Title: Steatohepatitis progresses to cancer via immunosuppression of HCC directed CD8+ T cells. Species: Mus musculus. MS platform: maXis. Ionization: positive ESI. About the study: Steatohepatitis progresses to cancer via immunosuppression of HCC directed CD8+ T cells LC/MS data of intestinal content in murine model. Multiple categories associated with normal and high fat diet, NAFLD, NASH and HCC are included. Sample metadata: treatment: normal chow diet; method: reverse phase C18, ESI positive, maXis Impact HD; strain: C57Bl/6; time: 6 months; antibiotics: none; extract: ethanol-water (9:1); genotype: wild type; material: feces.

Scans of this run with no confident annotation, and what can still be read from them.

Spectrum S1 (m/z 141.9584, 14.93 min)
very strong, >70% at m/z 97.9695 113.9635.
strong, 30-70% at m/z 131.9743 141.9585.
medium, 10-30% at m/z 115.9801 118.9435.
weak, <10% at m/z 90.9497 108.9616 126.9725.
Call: Likely inorganic or metal-containing ion.

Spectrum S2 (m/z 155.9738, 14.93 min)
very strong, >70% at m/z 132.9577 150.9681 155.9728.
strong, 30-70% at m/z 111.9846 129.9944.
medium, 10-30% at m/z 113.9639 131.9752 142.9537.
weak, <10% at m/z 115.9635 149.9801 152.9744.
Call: Likely inorganic or metal-containing ion.

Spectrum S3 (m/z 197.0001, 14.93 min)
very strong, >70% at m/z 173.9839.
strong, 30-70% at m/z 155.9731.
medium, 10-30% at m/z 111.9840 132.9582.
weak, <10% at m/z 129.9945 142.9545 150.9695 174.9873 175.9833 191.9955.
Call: Likely inorganic or metal-containing ion.

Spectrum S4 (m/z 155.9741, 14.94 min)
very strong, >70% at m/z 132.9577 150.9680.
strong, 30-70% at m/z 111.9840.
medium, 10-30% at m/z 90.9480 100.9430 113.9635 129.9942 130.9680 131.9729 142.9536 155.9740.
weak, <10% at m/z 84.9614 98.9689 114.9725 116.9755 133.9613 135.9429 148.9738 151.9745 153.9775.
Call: Likely inorganic or metal-containing ion.

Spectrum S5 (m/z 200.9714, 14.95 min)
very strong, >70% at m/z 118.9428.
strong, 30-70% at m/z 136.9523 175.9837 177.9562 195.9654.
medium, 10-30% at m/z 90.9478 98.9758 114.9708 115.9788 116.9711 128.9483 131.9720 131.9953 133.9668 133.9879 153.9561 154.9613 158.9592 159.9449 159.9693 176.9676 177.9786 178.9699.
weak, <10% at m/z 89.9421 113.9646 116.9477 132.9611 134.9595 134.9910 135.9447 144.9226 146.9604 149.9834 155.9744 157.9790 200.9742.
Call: Likely inorganic or metal-containing ion.

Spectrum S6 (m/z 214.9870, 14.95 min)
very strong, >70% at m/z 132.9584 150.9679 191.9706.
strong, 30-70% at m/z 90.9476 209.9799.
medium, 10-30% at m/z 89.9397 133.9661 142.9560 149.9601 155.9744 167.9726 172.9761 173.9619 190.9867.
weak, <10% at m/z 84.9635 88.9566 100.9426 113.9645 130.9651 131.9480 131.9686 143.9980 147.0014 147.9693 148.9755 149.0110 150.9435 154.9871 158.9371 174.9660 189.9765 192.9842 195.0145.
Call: Likely inorganic or metal-containing ion.

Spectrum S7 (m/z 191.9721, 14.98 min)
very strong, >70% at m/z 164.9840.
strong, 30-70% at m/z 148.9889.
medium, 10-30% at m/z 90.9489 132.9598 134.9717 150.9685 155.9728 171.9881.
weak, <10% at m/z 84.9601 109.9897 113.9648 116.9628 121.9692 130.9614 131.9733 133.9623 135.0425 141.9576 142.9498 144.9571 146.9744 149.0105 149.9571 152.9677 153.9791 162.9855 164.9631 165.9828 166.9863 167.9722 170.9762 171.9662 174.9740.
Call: Likely inorganic or metal-containing ion.

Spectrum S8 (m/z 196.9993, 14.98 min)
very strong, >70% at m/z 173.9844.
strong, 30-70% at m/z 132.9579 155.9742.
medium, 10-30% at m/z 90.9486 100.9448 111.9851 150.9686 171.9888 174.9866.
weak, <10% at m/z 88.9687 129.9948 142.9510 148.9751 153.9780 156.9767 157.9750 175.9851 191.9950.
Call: Likely inorganic or metal-containing ion.

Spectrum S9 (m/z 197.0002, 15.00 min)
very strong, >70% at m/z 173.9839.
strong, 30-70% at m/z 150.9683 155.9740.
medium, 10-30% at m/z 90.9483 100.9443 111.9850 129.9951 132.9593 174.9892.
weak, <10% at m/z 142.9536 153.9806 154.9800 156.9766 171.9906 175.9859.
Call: Likely inorganic or metal-containing ion.
